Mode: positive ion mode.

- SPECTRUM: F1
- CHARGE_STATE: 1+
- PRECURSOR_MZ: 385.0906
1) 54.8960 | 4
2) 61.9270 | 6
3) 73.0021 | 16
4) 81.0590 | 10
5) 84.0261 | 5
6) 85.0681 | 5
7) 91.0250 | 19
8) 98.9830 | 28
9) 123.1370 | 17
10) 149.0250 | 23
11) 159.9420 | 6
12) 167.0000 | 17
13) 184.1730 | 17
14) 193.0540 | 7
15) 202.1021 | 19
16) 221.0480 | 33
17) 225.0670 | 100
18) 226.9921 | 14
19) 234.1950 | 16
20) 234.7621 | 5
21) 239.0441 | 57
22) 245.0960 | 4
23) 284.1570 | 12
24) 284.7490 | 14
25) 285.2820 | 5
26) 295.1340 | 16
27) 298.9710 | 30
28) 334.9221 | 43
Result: Reads as siloxane background ion. A better scan would help confirm this. Confidence 0.93. Retention time: 4.1 min.

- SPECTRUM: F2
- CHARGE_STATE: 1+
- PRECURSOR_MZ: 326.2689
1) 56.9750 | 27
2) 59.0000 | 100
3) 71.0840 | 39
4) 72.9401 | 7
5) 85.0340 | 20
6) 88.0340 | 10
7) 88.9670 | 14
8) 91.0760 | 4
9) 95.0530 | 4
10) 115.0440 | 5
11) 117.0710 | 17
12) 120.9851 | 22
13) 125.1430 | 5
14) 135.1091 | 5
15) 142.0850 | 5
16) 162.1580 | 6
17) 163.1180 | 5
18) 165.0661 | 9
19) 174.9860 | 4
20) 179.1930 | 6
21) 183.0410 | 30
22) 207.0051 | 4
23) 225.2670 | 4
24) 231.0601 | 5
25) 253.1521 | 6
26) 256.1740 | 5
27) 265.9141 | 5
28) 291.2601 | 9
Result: Ion formula probably C19H36NO3+. Retention time: 4.1 min.

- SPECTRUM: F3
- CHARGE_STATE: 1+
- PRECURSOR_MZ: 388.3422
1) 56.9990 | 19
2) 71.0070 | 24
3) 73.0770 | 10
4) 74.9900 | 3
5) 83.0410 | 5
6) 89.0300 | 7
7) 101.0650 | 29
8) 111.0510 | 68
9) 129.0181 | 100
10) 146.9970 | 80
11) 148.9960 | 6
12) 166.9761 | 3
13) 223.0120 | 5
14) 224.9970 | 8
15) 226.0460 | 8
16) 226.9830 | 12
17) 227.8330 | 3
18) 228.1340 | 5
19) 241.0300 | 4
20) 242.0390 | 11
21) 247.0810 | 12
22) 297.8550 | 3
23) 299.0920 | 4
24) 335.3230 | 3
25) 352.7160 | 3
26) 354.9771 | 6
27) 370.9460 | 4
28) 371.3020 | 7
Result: Ion formula probably C22H46NO4+. Some main peaks are unassigned, so the spectrum may be mixed. Retention time: 4.1 min.

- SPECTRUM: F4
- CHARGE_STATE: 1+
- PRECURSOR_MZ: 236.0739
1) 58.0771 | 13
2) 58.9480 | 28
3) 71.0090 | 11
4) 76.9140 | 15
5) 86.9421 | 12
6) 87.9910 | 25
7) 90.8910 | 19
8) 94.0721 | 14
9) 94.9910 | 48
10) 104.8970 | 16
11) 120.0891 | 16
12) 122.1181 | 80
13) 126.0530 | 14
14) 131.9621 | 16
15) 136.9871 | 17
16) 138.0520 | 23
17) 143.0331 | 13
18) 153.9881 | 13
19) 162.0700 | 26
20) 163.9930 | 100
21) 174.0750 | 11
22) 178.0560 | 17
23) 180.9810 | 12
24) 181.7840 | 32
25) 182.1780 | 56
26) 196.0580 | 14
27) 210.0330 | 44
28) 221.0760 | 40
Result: Ion formula probably C12H14NO2S+. Some main peaks are unassigned, so the spectrum may be mixed. Retention time: 4.1 min.

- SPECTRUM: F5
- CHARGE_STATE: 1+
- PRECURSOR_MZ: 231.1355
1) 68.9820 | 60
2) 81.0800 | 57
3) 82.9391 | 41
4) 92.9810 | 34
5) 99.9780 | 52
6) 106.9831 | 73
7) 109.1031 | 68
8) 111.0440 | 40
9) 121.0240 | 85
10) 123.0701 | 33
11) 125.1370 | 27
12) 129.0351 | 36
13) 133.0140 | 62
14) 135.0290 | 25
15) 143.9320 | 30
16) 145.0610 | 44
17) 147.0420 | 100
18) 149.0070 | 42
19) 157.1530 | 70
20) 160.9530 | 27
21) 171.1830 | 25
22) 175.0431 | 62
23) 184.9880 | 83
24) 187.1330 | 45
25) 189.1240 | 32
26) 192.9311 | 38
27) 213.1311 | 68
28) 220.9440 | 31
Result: Precursor loses C2H2O to 189.1240. Retention time: 4.1 min.

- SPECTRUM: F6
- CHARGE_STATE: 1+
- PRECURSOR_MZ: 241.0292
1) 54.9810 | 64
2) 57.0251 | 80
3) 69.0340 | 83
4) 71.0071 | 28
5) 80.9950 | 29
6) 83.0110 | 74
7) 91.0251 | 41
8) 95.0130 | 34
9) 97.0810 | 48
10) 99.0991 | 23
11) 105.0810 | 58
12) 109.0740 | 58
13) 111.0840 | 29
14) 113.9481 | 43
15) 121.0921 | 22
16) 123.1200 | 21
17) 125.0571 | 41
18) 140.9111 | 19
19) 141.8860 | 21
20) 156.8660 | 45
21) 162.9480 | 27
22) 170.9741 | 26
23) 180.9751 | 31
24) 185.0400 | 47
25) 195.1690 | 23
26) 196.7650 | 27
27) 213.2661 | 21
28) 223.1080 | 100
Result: Ion formula probably C12H10NaO2S+. This ion alone may not settle the call. Retention time: 4.1 min.

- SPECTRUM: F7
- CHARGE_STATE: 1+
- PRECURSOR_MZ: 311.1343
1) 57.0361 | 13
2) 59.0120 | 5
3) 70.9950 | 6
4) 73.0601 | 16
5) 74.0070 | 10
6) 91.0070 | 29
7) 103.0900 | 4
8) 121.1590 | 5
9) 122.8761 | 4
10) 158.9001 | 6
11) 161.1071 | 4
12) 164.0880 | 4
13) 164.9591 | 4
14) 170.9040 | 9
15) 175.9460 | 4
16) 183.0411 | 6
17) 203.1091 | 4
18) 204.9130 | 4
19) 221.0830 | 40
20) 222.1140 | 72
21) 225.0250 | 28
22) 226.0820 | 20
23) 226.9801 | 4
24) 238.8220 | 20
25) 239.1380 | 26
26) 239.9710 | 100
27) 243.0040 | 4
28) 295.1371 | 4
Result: Reads as siloxane background ion. A better scan would help confirm this. Confidence 0.93. Retention time: 4.2 min.

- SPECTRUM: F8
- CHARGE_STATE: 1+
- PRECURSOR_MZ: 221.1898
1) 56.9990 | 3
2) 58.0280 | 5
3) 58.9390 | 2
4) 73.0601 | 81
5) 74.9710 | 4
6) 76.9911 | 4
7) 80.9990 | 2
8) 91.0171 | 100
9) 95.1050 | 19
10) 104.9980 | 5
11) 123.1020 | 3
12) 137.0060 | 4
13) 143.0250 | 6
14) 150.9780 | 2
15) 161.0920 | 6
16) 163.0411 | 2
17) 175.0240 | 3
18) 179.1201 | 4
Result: Ion formula probably C15H25O+. Retention time: 4.2 min.

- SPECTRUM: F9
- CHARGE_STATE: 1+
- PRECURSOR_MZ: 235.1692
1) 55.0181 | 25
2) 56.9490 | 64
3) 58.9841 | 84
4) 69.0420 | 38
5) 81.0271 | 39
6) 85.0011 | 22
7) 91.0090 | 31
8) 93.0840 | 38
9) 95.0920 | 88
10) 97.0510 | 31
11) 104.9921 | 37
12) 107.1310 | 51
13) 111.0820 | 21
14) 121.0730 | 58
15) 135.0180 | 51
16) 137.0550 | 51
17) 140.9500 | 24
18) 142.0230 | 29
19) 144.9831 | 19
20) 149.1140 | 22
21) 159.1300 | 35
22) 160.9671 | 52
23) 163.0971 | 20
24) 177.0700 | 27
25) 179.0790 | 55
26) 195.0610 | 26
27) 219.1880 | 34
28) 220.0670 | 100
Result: Ion formula probably C15H23O2+. Some main peaks are unassigned, so the spectrum may be mixed. Retention time: 4.2 min.

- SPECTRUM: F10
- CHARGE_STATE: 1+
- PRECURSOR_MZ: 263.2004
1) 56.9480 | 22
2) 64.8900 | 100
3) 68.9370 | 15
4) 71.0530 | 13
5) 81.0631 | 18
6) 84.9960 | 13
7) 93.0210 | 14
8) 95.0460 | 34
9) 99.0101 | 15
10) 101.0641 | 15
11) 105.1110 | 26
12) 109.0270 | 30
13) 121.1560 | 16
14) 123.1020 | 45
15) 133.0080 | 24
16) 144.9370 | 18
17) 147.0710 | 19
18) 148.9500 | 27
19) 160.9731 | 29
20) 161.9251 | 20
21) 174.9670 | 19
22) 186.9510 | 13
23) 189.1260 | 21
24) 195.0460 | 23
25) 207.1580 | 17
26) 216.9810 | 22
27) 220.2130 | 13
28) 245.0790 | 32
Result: Ion formula probably C17H27O2+. Some main peaks are unassigned, so the spectrum may be mixed. Retention time: 4.2 min.

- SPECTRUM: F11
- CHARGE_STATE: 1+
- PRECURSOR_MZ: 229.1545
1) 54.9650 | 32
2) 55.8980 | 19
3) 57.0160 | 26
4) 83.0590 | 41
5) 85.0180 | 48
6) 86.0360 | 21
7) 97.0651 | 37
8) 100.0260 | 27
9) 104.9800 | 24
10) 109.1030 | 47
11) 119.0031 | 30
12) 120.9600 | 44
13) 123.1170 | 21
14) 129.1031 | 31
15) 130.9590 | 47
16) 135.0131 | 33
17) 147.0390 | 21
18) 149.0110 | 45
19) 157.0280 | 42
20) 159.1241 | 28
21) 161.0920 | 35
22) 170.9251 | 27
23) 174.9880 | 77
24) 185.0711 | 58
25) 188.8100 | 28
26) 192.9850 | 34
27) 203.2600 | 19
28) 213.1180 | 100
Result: Ion formula probably C11H21N2O3+. A better scan would help confirm this. Some main peaks are unassigned, so the spectrum may be mixed. Retention time: 4.2 min.

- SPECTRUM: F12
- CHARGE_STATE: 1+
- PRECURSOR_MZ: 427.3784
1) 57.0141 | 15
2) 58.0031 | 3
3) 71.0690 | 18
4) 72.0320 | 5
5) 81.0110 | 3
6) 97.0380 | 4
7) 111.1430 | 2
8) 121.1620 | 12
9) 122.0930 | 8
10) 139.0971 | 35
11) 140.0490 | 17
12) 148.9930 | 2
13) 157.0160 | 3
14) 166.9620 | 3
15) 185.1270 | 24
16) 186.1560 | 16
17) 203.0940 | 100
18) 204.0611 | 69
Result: The ion is C26H51O4+. A better scan would help confirm this. Some main peaks are unassigned, so the spectrum may be mixed. Retention time: 4.2 min.

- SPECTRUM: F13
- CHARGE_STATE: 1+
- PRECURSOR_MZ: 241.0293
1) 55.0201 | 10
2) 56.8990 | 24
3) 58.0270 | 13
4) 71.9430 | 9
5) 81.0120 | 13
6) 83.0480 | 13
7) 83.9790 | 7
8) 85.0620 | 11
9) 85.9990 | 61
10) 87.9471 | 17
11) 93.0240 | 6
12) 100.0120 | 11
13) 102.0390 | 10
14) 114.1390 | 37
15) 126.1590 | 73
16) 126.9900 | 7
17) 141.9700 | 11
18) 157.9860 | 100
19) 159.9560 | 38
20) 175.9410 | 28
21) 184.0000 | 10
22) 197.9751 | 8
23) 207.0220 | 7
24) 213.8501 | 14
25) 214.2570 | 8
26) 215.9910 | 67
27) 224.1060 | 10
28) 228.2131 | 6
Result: Ion formula probably C12H10NaO2S+. This ion alone may not settle the call. Some main peaks are unassigned, so the spectrum may be mixed. Retention time: 4.2 min.

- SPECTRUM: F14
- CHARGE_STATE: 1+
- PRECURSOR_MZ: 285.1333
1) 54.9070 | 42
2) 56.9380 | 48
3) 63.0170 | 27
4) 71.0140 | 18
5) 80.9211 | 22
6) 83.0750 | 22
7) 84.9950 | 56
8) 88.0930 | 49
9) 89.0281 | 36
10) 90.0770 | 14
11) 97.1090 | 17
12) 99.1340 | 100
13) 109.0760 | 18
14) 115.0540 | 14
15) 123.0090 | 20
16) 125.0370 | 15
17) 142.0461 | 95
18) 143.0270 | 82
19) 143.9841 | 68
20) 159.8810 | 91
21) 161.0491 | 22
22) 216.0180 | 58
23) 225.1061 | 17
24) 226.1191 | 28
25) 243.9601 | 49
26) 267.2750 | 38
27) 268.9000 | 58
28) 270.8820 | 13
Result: Unknown. Retention time: 4.2 min.

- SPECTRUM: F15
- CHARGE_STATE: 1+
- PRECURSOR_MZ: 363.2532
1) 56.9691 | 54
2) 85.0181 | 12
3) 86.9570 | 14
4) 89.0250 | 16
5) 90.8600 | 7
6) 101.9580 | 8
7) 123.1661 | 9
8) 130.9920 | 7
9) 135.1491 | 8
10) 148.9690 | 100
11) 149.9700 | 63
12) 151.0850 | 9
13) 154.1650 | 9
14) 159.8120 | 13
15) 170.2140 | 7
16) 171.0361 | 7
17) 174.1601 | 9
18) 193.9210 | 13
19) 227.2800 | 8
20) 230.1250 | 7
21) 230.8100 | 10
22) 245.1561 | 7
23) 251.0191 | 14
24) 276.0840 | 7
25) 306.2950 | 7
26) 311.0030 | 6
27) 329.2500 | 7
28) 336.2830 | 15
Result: Ion formula probably C22H35O4+. Some main peaks are unassigned, so the spectrum may be mixed. Retention time: 4.2 min.

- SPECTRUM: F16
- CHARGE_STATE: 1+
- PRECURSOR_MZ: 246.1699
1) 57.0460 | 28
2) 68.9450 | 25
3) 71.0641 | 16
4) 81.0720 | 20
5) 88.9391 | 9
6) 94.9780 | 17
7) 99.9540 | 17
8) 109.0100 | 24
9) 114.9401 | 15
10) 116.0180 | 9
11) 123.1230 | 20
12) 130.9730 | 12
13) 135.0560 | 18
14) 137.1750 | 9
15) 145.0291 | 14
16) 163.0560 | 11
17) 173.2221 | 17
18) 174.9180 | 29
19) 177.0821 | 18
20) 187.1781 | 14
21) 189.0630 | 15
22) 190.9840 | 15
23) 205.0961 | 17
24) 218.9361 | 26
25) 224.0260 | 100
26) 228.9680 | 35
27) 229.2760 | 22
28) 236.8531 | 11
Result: Ion formula probably C12H24NO4+. Some main peaks are unassigned, so the spectrum may be mixed. Retention time: 4.2 min.

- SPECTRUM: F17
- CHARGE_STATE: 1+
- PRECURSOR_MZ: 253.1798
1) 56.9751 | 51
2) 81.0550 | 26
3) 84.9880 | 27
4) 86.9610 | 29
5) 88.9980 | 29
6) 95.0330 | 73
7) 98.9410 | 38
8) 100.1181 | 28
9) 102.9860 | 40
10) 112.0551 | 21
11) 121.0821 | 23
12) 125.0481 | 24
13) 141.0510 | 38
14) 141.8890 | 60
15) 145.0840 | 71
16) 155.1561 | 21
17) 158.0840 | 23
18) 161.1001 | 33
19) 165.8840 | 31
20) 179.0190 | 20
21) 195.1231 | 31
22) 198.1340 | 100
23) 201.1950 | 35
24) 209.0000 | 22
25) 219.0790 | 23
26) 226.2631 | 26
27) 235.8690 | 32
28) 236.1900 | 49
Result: Unknown. Retention time: 4.2 min.

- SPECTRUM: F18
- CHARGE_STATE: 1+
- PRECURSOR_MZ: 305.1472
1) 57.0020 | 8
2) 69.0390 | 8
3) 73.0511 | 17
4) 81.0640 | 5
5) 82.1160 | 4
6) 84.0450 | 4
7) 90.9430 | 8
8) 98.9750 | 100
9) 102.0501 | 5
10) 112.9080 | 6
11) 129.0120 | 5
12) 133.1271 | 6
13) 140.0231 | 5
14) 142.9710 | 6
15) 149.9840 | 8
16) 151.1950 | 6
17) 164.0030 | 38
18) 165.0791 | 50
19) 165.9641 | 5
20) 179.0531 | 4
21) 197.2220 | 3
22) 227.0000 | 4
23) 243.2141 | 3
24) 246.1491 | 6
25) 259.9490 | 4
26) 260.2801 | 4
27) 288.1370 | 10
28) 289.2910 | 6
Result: Ion formula probably C14H22N2NaO4+. This ion alone may not settle the call. Some main peaks are unassigned, so the spectrum may be mixed. Retention time: 4.2 min.

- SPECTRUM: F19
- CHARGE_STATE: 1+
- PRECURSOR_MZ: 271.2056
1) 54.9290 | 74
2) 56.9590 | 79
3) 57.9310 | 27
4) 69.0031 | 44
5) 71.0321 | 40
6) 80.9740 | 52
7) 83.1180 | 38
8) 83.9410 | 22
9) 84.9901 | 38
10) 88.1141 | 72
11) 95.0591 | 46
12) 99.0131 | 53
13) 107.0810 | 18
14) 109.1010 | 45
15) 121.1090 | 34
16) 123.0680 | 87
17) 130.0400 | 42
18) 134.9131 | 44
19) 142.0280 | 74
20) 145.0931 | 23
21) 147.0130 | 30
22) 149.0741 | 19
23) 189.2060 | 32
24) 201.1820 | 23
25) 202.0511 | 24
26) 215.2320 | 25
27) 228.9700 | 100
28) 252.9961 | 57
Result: No annotation. Retention time: 4.2 min.

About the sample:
Source: Homo sapiens
Acquired on: Orbitrap Eclipse
Material: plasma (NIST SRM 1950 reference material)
Method: MS/MS in quadrupole linear ion trap
Study: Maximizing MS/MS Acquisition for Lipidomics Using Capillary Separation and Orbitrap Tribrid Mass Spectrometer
